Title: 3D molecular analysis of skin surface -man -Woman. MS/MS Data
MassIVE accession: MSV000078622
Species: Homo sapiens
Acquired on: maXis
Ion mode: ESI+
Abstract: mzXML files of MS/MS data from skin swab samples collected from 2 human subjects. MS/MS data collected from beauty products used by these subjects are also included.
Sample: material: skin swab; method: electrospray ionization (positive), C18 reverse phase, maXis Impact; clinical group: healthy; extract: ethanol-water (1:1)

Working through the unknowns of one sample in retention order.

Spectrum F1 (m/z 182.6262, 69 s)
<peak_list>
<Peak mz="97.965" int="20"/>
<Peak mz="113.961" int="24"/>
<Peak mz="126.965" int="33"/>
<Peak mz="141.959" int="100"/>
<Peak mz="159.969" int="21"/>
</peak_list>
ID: Reads as inorganic or metal-containing ion.

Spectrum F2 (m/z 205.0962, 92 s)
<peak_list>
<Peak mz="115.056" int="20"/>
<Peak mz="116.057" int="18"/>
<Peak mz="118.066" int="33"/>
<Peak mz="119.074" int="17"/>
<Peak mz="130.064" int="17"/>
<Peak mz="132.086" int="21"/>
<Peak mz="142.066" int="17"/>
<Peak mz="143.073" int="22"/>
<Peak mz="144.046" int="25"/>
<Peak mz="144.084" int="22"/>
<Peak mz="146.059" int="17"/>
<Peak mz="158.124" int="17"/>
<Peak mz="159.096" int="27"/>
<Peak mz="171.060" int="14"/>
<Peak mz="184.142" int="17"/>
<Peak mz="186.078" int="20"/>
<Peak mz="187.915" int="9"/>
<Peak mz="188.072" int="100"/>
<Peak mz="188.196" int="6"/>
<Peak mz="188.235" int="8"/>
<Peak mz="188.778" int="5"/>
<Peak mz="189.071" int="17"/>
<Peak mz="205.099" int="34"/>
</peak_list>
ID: Likely formula C11H12N2O2 ([M+H]+, ion C11H13N2O2+).
Candidates for C11H12N2O2 [M+H]+, with the chance of each: Tryptophan, NC(Cc1c[nH]c2ccccc12)C(=O)O, p=23% | 2-(1H-indol-3-ylmethylamino)acetic acid, O=C(O)CNCc1c[nH]c2ccccc12, p=6% | not listed, p=71%

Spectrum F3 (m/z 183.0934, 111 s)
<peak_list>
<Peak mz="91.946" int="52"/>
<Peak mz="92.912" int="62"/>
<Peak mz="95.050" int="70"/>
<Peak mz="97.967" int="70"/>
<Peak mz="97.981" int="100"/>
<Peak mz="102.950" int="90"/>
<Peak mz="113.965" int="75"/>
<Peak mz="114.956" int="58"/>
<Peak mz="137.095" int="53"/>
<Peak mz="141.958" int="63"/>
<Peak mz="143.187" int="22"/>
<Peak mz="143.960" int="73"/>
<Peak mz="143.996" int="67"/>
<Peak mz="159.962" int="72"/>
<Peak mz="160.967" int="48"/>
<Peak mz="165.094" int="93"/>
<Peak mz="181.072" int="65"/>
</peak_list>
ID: Reads as inorganic or metal-containing ion. This scan alone may not settle the call.
